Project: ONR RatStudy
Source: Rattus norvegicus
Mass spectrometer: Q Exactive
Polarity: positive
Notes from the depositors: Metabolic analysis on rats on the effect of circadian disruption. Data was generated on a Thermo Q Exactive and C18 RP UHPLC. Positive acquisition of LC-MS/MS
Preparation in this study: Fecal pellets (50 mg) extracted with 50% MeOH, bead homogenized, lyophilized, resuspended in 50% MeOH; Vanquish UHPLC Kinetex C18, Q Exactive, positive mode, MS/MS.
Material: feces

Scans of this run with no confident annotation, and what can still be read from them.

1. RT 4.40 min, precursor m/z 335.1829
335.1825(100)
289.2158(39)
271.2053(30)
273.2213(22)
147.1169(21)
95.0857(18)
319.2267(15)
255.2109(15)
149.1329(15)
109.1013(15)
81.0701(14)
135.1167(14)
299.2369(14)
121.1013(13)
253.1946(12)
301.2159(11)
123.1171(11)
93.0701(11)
Fragments with one fitting formula: 149.1329 C11H17+, 147.1169 C11H15+, 135.1167 C10H15+, 123.1171 C9H15+, 121.1013 C9H13+, 109.1013 C8H13+, 95.0857 C7H11+, 93.0701 C7H9+, 81.0701 C6H9+. No confident formula. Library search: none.

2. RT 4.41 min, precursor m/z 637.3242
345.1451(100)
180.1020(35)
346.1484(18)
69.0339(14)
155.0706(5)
Ion formula probably C34H45N4O8+. Confidence 0.64.
Peak assignments: 69.0339 C4H5O+; 155.0706 C8H11O3+; 180.1020 C10H14NO2+; 345.1451 C18H21N2O5+

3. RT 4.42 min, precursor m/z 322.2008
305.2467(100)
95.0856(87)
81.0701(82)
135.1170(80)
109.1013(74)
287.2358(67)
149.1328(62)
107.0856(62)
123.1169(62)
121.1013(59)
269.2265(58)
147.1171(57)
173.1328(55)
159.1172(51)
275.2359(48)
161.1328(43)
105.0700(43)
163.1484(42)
Ion formula probably C18H28NO4+. Confidence 0.53.
Peak assignments: 81.0701 C6H9+; 95.0856 C7H11+; 105.0700 C8H9+; 107.0856 C8H11+; 109.1013 C8H13+; 121.1013 C9H13+; 123.1169 C9H15+; 135.1170 C10H15+; 147.1171 C11H15+; 149.1328 C11H17+; 159.1172 C12H15+; 161.1328 C12H17+; 163.1484 C12H19+; 173.1328 C13H17+

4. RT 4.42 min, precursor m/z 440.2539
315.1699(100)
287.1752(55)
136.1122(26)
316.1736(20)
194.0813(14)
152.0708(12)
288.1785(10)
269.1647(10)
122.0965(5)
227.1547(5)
Ion formula probably C25H34N3O4+. This spectrum alone may not be enough to confirm it. Confidence 0.59.
Peak assignments: 122.0965 C8H12N+; 136.1122 C9H14N+; 152.0708 C8H10NO2+; 194.0813 C10H12NO3+; 227.1547 C15H19N2+; 269.1647 C17H21N2O+; 287.1752 C17H23N2O2+; 315.1699 C18H23N2O3+

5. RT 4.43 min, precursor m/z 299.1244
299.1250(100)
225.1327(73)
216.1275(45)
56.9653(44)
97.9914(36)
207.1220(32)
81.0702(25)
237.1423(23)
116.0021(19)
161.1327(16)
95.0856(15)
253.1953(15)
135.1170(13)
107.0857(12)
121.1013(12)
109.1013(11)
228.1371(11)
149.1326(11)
The ion is C16H20NaO4+. Another ion of the same compound would help confirm this. Some main peaks are unassigned, so the spectrum may be mixed.

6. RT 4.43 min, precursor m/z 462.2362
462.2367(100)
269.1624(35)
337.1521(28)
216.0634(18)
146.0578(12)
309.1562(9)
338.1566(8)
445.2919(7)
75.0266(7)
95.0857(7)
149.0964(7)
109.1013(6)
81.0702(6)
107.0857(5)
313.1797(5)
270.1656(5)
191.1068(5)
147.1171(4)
Fragments with one fitting formula: 147.1171 C11H15+, 109.1013 C8H13+, 107.0857 C8H11+, 95.0857 C7H11+, 81.0702 C6H9+. No confident formula. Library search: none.

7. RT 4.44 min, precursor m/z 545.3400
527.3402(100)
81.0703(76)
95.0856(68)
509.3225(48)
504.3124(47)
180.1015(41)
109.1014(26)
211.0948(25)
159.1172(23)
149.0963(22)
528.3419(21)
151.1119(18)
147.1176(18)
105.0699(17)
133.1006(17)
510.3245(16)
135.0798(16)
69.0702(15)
Fragments with one fitting formula: 159.1172 C12H15+, 147.1176 C11H15+, 133.1006 C10H13+, 109.1014 C8H13+, 105.0699 C8H9+, 95.0856 C7H11+, 81.0703 C6H9+, 69.0702 C5H9+. No confident formula. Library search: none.

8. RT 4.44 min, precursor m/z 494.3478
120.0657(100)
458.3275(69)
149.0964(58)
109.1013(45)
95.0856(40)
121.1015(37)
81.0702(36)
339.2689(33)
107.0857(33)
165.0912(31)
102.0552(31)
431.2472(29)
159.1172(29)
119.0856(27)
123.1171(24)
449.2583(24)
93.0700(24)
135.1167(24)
[M+H]+ of C28H47NO6; probably Thr-UDCA, CC(O)C(NC(=O)CCC(C)C1CCC2C3C(O)CC4CC(O)CCC4(C)C3CCC12C)C(=O)O or a near isomer. Class: Steroids and steroid derivatives. Confidence 0.74.
Peak assignments: 81.0702 C6H9+; 93.0700 C7H9+; 95.0856 C7H11+; 102.0552 C4H8NO2+; 107.0857 C8H11+; 109.1013 C8H13+; 119.0856 C9H11+; 120.0657 C4H10NO3+; 121.1015 C9H13+; 123.1171 C9H15+; 135.1167 C10H15+; 149.0964 C10H13O+; 159.1172 C12H15+; 165.0912 C10H13O2+; 458.3275 C28H44NO4+

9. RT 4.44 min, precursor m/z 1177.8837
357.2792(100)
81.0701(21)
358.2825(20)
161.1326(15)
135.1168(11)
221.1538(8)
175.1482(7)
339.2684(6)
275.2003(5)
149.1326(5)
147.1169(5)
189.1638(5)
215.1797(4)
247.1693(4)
Fragments with one fitting formula: 161.1326 C12H17+, 135.1168 C10H15+, 81.0701 C6H9+. No confident formula. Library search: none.

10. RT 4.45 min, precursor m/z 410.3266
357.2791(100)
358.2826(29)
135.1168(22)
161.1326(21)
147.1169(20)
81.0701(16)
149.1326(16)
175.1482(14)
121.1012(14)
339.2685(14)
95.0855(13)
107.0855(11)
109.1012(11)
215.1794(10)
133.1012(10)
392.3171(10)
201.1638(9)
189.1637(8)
[M+NH4]+ of C24H40O4; probably Deoxycholic acid, CC(CCC(=O)O)C1CCC2C3CCC4CC(O)CCC4(C)C3CC(O)C12C or a near isomer. Class: Steroids and steroid derivatives. Confidence 0.84.
Peak assignments: 81.0701 C6H9+; 95.0855 C7H11+; 107.0855 C8H11+; 109.1012 C8H13+; 121.1012 C9H13+; 133.1012 C10H13+; 135.1168 C10H15+; 147.1169 C11H15+; 149.1326 C11H17+; 161.1326 C12H17+; 175.1482 C13H19+; 189.1637 C14H21+; 201.1638 C15H21+; 215.1794 C16H23+; 339.2685 C24H35O+; 357.2791 C24H37O2+; 392.3171 C24H42NO3+
Candidates for C24H40O4 [M+NH4]+, with the chance of each: Deoxycholic acid, CC(CCC(=O)O)C1CCC2C3CCC4CC(O)CCC4(C)C3CC(O)C12C: 41%; Hyodeoxycholic acid, CC(CCC(=O)O)C1CCC2C3CC(O)C4CC(O)CCC4(C)C3CCC12C: 8%; ChenoDeoxyCholic acid, CC(CCC(=O)O)C1CCC2C3C(O)CC4CC(O)CCC4(C)C3CCC12C: 8%; CC(CCC(=O)O)C1CCC2C3CCC4CC(O)CCC4(C)C3C(O)CC12C: 4%; 11beta,12beta-Dihydroxy-5beta-cholan-24-oic Acid, CC(CCC(=O)O)C1CCC2C3CCC4CCCCC4(C)C3C(O)C(O)C12C: 4%; something else: 35%

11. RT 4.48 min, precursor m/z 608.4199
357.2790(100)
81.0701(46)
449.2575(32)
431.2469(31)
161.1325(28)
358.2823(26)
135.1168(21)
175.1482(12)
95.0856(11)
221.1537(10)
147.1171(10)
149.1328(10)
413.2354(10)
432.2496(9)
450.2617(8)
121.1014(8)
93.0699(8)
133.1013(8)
Fragments with one fitting formula: 161.1325 C12H17+, 149.1328 C11H17+, 147.1171 C11H15+, 135.1168 C10H15+, 133.1013 C10H13+, 121.1014 C9H13+, 95.0856 C7H11+, 93.0699 C7H9+, 81.0701 C6H9+. No confident formula. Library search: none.

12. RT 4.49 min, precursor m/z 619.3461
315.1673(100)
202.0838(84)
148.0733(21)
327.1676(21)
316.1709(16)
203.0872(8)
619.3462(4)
[M+Na]+ of C33H48N4O6, probably Stercobilinogen, CCC1C(=O)NC(Cc2[nH]c(Cc3[nH]c(CC4NC(=O)C(C)C4CC)c(C)c3CCC(=O)O)c(CCC(=O)O)c2C)C1C. Confidence 0.77.
Peak assignments: 148.0733 C7H11NNaO+; 202.0838 C10H13NNaO2+; 619.3462 precursor
Candidates for C33H48N4O6 [M+Na]+, with the chance of each: Stercobilinogen, CCC1C(=O)NC(Cc2[nH]c(Cc3[nH]c(CC4NC(=O)C(C)C4CC)c(C)c3CCC(=O)O)c(CCC(=O)O)c2C)C1C: 77%; something else: 23%

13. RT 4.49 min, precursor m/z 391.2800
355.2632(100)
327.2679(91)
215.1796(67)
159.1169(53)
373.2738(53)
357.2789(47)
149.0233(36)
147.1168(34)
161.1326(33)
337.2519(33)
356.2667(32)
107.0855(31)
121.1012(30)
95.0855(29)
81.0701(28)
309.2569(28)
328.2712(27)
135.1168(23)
Fragments with one fitting formula: 161.1326 C12H17+, 159.1169 C12H15+, 147.1168 C11H15+, 135.1168 C10H15+, 121.1012 C9H13+, 107.0855 C8H11+, 95.0855 C7H11+, 81.0701 C6H9+. No confident formula. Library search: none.

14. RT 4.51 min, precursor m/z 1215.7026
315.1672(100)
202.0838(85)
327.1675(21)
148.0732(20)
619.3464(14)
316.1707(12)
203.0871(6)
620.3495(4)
Ion formula probably C66H96N8NaO12+. Class: Tetrapyrroles and derivatives. Confidence 0.88.
Peak assignments: 148.0732 C7H11NNaO+
Candidates for C33H48N4O6 [2M+Na]+, with the chance of each: Stercobilinogen, CCC1C(=O)NC(Cc2[nH]c(Cc3[nH]c(CC4NC(=O)C(C)C4CC)c(C)c3CCC(=O)O)c(CCC(=O)O)c2C)C1C: 30%; something else: 70%

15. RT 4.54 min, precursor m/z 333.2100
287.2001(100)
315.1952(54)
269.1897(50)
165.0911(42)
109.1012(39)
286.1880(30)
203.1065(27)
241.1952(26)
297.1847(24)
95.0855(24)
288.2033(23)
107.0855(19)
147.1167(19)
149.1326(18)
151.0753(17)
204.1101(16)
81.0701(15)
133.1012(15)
Fragments with one fitting formula: 149.1326 C11H17+, 147.1167 C11H15+, 133.1012 C10H13+, 109.1012 C8H13+, 107.0855 C8H11+, 95.0855 C7H11+, 81.0701 C6H9+. No confident formula. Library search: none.

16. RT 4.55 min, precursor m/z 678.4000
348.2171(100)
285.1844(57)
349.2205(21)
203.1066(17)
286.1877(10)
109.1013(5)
Ion formula probably C40H56NO8+. Another ion of the same compound would help confirm this. Confidence 0.56.
Peak assignments: 109.1013 C8H13+; 203.1066 C13H15O2+; 285.1844 C19H25O2+; 348.2171 C20H30NO4+

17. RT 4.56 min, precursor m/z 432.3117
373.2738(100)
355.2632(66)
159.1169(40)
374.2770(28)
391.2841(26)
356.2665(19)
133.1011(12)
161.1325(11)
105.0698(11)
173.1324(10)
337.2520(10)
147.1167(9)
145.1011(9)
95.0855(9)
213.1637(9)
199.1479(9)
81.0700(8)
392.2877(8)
C26H42NO4+; most likely C26H38O4 as [M+NH4]+. No structure assigned. A better scan would help confirm this. Confidence 0.73.
Peak assignments: 81.0700 C6H9+; 95.0855 C7H11+; 105.0698 C8H9+; 133.1011 C10H13+; 145.1011 C11H13+; 147.1167 C11H15+; 159.1169 C12H15+; 161.1325 C12H17+; 173.1324 C13H17+; 199.1479 C15H19+; 213.1637 C16H21+; 337.2520 C24H33O+; 355.2632 C24H35O2+; 373.2738 C24H37O3+; 391.2841 C24H39O4+

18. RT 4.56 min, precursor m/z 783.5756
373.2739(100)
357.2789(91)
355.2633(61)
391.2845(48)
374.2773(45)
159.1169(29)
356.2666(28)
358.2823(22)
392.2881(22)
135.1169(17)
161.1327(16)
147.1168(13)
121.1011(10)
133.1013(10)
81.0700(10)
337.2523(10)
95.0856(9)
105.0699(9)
Ion formula probably C48H79O8+. A better scan would help confirm this. Confidence 0.79.
Peak assignments: 81.0700 C6H9+; 95.0856 C7H11+; 105.0699 C8H9+; 121.1011 C9H13+; 133.1013 C10H13+; 135.1169 C10H15+; 147.1168 C11H15+; 159.1169 C12H15+; 161.1327 C12H17+; 337.2523 C24H33O+; 355.2633 C24H35O2+; 357.2789 C24H37O2+; 373.2739 C24H37O3+; 391.2845 C24H39O4+

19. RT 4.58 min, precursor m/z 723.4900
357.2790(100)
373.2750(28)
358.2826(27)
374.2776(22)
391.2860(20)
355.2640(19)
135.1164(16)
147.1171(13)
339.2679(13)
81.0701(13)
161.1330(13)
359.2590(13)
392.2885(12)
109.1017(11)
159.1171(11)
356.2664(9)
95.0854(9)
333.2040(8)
Fragments with one fitting formula: 161.1330 C12H17+, 159.1171 C12H15+, 147.1171 C11H15+, 135.1164 C10H15+, 109.1017 C8H13+, 95.0854 C7H11+, 81.0701 C6H9+. No confident formula. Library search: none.

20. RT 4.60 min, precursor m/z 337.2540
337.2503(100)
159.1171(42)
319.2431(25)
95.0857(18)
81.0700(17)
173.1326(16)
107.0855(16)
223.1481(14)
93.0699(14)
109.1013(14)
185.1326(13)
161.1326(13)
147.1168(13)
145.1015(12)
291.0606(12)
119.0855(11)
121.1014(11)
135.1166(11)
Ion formula probably C24H33O+. A better scan would help confirm this. Confidence 0.83.
Peak assignments: 81.0700 C6H9+; 93.0699 C7H9+; 95.0857 C7H11+; 107.0855 C8H11+; 109.1013 C8H13+; 119.0855 C9H11+; 121.1014 C9H13+; 135.1166 C10H15+; 145.1015 C11H13+; 147.1168 C11H15+; 159.1171 C12H15+; 161.1326 C12H17+; 173.1326 C13H17+; 185.1326 C14H17+; 223.1481 C17H19+; 319.2431 C24H31+; 337.2503 precursor

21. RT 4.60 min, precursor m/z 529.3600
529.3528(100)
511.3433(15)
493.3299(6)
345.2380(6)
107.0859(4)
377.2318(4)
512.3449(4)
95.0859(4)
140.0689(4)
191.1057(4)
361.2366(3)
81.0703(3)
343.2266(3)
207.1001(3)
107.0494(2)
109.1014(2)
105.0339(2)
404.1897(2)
Fragments with one fitting formula: 109.1014 C8H13+, 107.0859 C8H11+, 95.0859 C7H11+, 81.0703 C6H9+. No confident formula. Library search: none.

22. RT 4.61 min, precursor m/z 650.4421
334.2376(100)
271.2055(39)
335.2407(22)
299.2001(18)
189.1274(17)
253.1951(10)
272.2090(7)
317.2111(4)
Ion formula probably C40H60NO6+. Another ion of the same compound would help confirm this. Confidence 0.70.
Peak assignments: 189.1274 C13H17O+; 253.1951 C19H25+; 271.2055 C19H27O+; 299.2001 C20H27O2+; 317.2111 C20H29O3+; 334.2376 C20H32NO3+

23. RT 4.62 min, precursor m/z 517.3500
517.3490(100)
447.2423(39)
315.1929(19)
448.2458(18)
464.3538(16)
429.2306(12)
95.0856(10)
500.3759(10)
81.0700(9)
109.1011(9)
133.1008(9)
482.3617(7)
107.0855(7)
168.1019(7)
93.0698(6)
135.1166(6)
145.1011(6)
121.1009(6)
C29H50NaO6+; most likely C29H50O6 as [M+Na]+. No structure assigned. A better scan would help confirm this. Confidence 0.88.
Peak assignments: 81.0700 C6H9+; 93.0698 C7H9+; 95.0856 C7H11+; 107.0855 C8H11+; 109.1011 C8H13+; 121.1009 C9H13+; 133.1008 C10H13+; 135.1166 C10H15+; 145.1011 C11H13+; 315.1929 C18H28NaO3+; 517.3490 precursor
Candidates for C29H50O6 [M+Na]+, with the chance of each: 28-homobrassinolide, CCC(C(C)C)C(O)C(O)C(C)C1CCC2C3COC(=O)C4CC(O)C(O)CC4(C)C3CCC12C: 9%; CC(C(O)C(O)C(C)C(C)(C)C)C1CCC2C3COC(=O)C4CC(O)C(O)CC4(C)C3CCC12C: 4%; something else: 87%

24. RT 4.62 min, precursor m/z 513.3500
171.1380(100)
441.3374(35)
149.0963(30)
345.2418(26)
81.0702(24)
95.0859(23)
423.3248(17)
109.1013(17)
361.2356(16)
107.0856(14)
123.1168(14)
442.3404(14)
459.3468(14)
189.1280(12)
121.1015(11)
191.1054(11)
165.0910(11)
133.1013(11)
Fragments with one fitting formula: 133.1013 C10H13+, 123.1168 C9H15+, 121.1015 C9H13+, 109.1013 C8H13+, 107.0856 C8H11+, 95.0859 C7H11+, 81.0702 C6H9+. No confident formula. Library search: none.

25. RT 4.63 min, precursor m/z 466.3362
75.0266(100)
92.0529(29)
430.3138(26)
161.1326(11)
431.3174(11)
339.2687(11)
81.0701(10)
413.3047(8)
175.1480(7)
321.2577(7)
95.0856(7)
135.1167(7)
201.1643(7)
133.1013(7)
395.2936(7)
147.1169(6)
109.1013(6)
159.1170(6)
[M+H]+ of C27H47NO3S; a weak lead is CSCCNC(=O)CCC(C)C1CCC2C3CCC4CC(O)CCC4(C)C3CC(O)C12C or something close to it. Class: Steroids and steroid derivatives. A better scan would help confirm this. Confidence 0.52.
Peak assignments: 75.0266 C3H7S+; 81.0701 C6H9+; 92.0529 C3H10NS+; 95.0856 C7H11+; 109.1013 C8H13+; 133.1013 C10H13+; 135.1167 C10H15+; 147.1169 C11H15+; 159.1170 C12H15+; 161.1326 C12H17+; 175.1480 C13H19+; 201.1643 C15H21+; 321.2577 C24H33+; 339.2687 C24H35O+; 430.3138 C27H44NOS+
Candidates for C27H47NO3S [M+H]+, with the chance of each: CSCCNC(=O)CCC(C)C1CCC2C3CCC4CC(O)CCC4(C)C3CC(O)C12C: 35%; CSCCNC(=O)CCC(C)C1CCC2C3C(O)CC4CC(O)CCC4(C)C3CCC12C: 15%; something else: 50%
